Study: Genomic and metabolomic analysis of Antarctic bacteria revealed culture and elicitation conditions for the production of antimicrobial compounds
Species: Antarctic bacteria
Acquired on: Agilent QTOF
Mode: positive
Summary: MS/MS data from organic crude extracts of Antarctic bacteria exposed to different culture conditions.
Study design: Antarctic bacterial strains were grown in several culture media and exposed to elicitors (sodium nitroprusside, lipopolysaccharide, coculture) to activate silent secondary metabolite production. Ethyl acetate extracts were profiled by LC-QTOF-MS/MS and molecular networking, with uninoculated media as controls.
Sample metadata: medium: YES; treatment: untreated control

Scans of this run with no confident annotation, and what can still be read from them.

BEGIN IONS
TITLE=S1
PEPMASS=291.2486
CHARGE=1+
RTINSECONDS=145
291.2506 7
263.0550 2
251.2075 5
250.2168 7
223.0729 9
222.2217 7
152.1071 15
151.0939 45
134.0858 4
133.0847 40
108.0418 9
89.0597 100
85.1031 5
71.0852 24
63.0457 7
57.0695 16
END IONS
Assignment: Tentatively 2-[2-(2-decoxyethoxy)ethoxy]ethanol, CCCCCCCCCCOCCOCCOCCO or a related isomer (C16H34O4, [M+H]+). Class: Organooxygen compounds. This scan alone may not settle the call. Estimated probability 0.64.
Fragment ions: 57.0695 = C4H9+ | 71.0852 = C5H11+ | 291.2506 = precursor
Possible structures for C16H34O4 [M+H]+ (probability): 2-[2-(2-decoxyethoxy)ethoxy]ethanol, CCCCCCCCCCOCCOCCOCCO 64% | other 36%

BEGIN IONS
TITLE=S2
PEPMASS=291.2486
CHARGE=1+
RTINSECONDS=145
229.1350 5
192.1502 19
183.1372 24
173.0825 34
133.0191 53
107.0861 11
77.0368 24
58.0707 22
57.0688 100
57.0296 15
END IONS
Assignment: The ion is C16H35O4+. This scan alone may not settle the call.

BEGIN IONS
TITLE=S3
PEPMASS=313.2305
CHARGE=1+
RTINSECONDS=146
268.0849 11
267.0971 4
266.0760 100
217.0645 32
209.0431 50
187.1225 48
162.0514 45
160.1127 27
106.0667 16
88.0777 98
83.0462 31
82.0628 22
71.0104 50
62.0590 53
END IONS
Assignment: Tentative composition C16H34NaO4+. Another ion of the same compound would help confirm this. Some main peaks are unassigned, so the spectrum may be mixed.

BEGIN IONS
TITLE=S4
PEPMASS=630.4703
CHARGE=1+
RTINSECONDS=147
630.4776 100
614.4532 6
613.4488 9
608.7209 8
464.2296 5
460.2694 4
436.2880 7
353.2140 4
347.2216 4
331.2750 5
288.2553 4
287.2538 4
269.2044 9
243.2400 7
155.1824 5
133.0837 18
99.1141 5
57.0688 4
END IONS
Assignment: Tentative composition C31H68NO11+. This scan alone may not settle the call.

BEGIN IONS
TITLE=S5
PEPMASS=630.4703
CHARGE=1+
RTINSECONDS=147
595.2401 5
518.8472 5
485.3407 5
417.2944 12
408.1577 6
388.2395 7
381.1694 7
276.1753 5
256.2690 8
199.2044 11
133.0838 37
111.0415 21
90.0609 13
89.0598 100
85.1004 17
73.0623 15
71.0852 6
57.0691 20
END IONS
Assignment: Ion C31H68NO11+, likely [M+NH4]+ of C31H64O11; structure open. This scan alone may not settle the call. Estimated probability 0.73.
Fragment ions: 57.0691 = C4H9+ | 71.0852 = C5H11+ | 85.1004 = C6H13+ | 89.0598 = C4H9O2+ | 133.0838 = C6H13O3+ | 199.2044 = C13H27O+ | 276.1753 = C20H22N+
Possible structures for C31H64O11 [M+NH4]+ (probability): CCCCCCCCCCCOCCOCCOCCOCCOCCOCCOCCOCCOCCOCCO 39% | CCCCCC(CCCCC)OCCOCCOCCOCCOCCOCCOCCOCCOCCOCCO 3% | other 58%

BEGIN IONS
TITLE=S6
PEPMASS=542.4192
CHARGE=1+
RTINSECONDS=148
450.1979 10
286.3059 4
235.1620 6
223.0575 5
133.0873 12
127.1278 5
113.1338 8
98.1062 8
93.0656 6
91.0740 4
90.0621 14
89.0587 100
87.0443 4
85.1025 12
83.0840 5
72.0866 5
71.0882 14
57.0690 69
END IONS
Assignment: Tentatively CCCCCCCCCCCOCCOCCOCCOCCOCCOCCOCCOCCO or a related isomer (C27H56O9, [M+NH4]+). Class: Organooxygen compounds. This scan alone may not settle the call. Estimated probability 0.50.
Fragment ions: 57.0690 = C4H9+ | 83.0840 = C6H11+ | 85.1025 = C6H13+ | 87.0443 = C4H7O2+ | 89.0587 = C4H9O2+ | 91.0740 = C4H11O2+
Possible structures for C27H56O9 [M+NH4]+ (probability): CCCCCCCCCCCOCCOCCOCCOCCOCCOCCOCCOCCO 50% | other 50%

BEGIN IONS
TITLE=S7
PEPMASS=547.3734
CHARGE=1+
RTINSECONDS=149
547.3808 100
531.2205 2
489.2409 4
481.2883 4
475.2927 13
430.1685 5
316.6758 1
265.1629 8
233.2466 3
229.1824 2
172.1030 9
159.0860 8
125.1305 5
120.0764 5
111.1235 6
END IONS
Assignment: Tentative composition C27H56NaO9+. Another ion of the same compound would help confirm this.

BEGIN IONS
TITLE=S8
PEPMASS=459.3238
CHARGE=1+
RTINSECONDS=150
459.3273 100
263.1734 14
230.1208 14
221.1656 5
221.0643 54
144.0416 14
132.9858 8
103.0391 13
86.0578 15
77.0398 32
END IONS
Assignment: Tentative composition C23H48NaO7+. Another ion of the same compound would help confirm this.

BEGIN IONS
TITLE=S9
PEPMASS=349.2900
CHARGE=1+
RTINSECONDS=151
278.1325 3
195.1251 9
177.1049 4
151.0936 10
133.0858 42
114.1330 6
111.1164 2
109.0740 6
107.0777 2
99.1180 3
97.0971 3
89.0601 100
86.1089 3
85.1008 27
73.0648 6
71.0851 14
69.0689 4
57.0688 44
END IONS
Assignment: The ion is C19H41O5+. This scan alone may not settle the call. Estimated probability 0.92.
Fragment ions: 57.0688 = C4H9+ | 69.0689 = C5H9+ | 71.0851 = C5H11+ | 73.0648 = C4H9O+ | 85.1008 = C6H13+

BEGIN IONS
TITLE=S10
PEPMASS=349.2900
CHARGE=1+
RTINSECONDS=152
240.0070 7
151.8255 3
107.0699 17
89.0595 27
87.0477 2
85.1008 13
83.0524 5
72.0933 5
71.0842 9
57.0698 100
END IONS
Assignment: Tentatively 2-[2-[2-(2-undecoxyethoxy)ethoxy]ethoxy]ethanol, CCCCCCCCCCCOCCOCCOCCOCCO or a related isomer (C19H40O5, [M+H]+). Class: Organooxygen compounds. Estimated probability 0.54.
Fragment ions: 57.0698 = C4H9+ | 71.0842 = C5H11+ | 85.1008 = C6H13+ | 107.0699 = C4H11O3+
Possible structures for C19H40O5 [M+H]+ (probability): 2-[2-[2-(2-undecoxyethoxy)ethoxy]ethoxy]ethanol, CCCCCCCCCCCOCCOCCOCCOCCO 54% | 2-[2-[2-[2-(3-methyldecoxy)ethoxy]ethoxy]ethoxy]ethanol, CCCCCCCC(C)CCOCCOCCOCCOCCO 4% | 2-[2-[2-[2-(4-methyldecoxy)ethoxy]ethoxy]ethoxy]ethanol, CCCCCCC(C)CCCOCCOCCOCCOCCO 4% | 1-dodecoxy-3-[2-(2-hydroxyethoxy)ethoxy]propan-2-ol, CCCCCCCCCCCCOCC(O)COCCOCCO 3% | other 35%

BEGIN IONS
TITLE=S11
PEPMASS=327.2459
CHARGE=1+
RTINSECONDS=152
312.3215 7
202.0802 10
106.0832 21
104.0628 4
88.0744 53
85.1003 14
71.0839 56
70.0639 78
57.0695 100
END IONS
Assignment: Low-mass fragments fit 88.0744 C4H10NO+, 85.1003 C6H13+, 71.0839 C5H11+, 70.0639 C4H8N+, 57.0695 C4H9+. Formula candidates: C18H35N2OS+ (score 0.26, explains 79%).

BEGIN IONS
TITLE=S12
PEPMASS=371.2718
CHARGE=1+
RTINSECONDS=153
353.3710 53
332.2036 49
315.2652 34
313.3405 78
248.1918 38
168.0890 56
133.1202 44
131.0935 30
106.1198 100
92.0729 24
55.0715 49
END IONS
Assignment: The ion is C19H40NaO5+. Another ion of the same compound would help confirm this.

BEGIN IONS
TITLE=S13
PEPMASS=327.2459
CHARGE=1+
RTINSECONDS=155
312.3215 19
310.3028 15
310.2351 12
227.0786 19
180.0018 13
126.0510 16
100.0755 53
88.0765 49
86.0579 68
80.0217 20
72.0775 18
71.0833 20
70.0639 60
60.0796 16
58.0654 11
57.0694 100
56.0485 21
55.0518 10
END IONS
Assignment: Low-mass fragments fit 88.0765 C4H10NO+, 70.0639 C4H8N+, 60.0796 C3H10N+, 58.0654 C3H8N+, 57.0694 C4H9+, 56.0485 C3H6N+.

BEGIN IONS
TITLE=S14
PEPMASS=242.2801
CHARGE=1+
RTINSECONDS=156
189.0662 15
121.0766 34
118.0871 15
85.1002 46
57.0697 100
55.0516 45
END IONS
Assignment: No confident match or formula.

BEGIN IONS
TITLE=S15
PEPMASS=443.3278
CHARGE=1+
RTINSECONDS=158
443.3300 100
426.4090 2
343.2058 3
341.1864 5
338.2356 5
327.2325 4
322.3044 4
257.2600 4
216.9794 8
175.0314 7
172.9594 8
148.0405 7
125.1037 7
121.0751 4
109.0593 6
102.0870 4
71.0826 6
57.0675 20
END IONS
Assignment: Reads as siloxane background ion. This scan alone may not settle the call. Estimated probability 0.93.
